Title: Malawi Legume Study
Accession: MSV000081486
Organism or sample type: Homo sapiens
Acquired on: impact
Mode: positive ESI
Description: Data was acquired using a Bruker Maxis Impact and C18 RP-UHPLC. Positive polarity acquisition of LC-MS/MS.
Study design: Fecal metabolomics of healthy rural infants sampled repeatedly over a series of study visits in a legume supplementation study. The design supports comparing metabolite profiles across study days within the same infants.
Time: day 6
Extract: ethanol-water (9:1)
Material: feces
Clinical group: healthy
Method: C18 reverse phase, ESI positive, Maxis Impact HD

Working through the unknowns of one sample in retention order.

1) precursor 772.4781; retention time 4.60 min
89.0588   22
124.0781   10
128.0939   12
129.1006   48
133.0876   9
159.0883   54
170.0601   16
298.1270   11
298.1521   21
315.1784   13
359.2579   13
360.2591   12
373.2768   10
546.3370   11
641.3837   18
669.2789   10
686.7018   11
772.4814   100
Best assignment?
Low-mass fragments fit 89.0588 C4H9O2+. Possible markers: 89.0588 (polyethylene glycol unit).

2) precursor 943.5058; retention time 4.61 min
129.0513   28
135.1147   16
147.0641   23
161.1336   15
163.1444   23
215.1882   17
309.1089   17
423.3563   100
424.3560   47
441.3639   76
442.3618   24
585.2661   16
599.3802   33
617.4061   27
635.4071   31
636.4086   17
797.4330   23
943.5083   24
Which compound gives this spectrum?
Ion formula probably C51H75O16+. Some main peaks are unassigned, so the spectrum may be mixed.

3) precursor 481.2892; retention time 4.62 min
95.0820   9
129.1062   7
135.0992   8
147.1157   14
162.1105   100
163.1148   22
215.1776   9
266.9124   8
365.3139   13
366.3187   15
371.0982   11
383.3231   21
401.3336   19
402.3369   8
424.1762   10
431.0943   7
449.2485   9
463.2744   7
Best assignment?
Mass differences fit SO3 to 401.3336.

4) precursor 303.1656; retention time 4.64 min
83.0786   5
95.0568   6
120.0570   5
120.0745   8
124.0737   16
125.0778   11
132.0798   7 (C9H10N+)
138.0859   5
165.9926   7
174.1349   8
180.0979   100 (C5H14N3O4+)
181.1041   14
198.1520   7
205.0592   7
285.1272   8
286.2436   5
293.1762   8
303.1688   19 (precursor)
Identity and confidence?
Ion formula probably C12H23N4O5+. Possibly formed in the source. Estimated probability 0.60.

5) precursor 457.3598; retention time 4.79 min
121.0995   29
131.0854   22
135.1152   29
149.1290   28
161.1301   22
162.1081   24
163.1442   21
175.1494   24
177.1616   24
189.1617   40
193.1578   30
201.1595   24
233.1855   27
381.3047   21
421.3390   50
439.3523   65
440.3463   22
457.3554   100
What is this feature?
Mass differences fit 2 H2O to 421.3390. Low-mass fragments fit 131.0854 C10H11+.

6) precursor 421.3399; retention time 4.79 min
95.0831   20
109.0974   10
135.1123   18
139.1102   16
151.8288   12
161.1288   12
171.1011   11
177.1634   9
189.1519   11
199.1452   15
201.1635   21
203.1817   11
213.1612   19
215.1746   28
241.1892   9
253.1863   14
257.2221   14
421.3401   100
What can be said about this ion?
Low-mass fragments fit 135.1123 C5H15N2O2+.

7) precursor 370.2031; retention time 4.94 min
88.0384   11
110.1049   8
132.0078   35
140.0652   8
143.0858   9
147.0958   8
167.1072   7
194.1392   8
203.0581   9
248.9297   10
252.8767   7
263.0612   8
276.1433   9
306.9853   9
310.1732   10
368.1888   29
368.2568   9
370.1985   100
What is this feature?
Low-mass fragments fit 143.0858 C11H11+, 88.0384 C3H6NO2+.

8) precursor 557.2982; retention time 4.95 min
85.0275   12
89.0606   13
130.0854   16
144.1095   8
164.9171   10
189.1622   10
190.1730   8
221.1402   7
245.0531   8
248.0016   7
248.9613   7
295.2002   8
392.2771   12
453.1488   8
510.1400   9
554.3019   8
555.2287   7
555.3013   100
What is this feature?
Low-mass fragments fit 89.0606 C4H9O2+.

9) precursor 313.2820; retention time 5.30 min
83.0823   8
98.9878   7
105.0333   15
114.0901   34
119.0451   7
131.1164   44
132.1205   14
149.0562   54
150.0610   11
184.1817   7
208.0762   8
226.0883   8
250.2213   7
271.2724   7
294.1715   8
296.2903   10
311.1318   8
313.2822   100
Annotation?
Mass differences fit C2H2O to 271.2724.

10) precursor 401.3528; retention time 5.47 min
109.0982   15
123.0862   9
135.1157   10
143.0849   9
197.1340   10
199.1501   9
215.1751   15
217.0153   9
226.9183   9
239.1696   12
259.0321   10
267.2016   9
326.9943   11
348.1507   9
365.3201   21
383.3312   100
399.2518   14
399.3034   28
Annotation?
No confident match or formula.

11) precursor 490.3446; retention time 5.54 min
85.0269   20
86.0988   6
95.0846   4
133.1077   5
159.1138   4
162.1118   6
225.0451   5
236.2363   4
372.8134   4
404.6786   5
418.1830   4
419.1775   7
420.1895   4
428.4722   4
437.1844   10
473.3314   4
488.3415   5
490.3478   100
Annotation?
Unknown.

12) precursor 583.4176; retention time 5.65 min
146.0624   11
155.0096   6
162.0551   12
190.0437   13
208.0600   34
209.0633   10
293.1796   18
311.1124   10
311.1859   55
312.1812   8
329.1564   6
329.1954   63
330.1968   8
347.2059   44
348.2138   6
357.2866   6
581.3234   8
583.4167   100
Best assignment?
Unknown.

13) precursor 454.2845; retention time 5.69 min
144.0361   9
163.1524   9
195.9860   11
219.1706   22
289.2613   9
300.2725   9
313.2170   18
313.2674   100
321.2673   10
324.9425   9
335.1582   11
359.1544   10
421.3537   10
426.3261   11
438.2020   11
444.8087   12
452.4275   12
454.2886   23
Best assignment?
Mass differences fit C2H8NO4P to 313.2674.

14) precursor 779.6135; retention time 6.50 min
199.1178   4
321.2387   100 (C18H34NaO3+)
322.2415   18
323.2470   12
343.2323   7
481.3610   4
485.3566   4 (C29H50NaO4+)
578.7124   4
Which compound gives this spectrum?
Ion formula probably C48H84NaO6+. This ion alone may not settle the call. Estimated probability 0.89.
